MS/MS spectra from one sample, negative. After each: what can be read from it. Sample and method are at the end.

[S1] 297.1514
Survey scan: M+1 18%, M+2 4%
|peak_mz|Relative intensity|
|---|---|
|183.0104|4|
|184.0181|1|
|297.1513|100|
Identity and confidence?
Likely formula C16H26O3S ([M-H]-, ion C16H25O3S-). A better scan would help confirm this. Estimated probability 0.92. Observed at 0.6 min. Energy setting: 30.
Fragment ions: 183.0104 C8H7O3S- | 297.1513 C16H25O3S- (precursor)
Ranked candidates for C16H26O3S [M-H]-: 4-decan-2-ylbenzenesulfonic acid, CCCCCCCCC(C)c1ccc(S(=O)(=O)O)cc1 (0.21) | 4-decan-3-ylbenzenesulfonic acid, CCCCCCCC(CC)c1ccc(S(=O)(=O)O)cc1 (0.05) | C10-LAS, CCCCCCC(CCC)c1ccc(S(=O)(=O)O)cc1 (0.04) | 4-decan-5-ylbenzenesulfonic acid, CCCCCC(CCCC)c1ccc(S(=O)(=O)O)cc1 (0.04) | something else (0.66)

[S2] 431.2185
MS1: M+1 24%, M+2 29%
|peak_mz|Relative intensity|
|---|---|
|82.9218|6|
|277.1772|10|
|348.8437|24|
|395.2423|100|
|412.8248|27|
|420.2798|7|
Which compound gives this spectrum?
Tentatively CC(C)(C)c1cc(CCC(=O)OCC(CO)(CO)CO)cc(C(C)(C)C)c1O (C22H36O6, [M+Cl]-). Another ion of the same compound would help confirm this. Estimated probability 0.54. Observed at 0.7 min. Energy setting: 30.
Fragment ions: 395.2423 C22H35O6-

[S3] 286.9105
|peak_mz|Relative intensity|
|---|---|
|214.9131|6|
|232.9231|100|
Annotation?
Tentative formulas, best first: C10H5BrClO3- 0.48. Observed at 0.7 min. Energy setting: 30.

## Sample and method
Species: Homo sapiens
Mass spectrometer: Thermo Q Exactive Plus Orbitrap
Preparation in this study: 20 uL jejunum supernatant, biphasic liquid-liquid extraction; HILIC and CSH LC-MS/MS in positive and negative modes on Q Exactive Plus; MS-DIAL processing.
Time: time point 18
Material: jejunum lumen supernatant
Method: CSH, negative mode
Run details: factor: Time point 18
Data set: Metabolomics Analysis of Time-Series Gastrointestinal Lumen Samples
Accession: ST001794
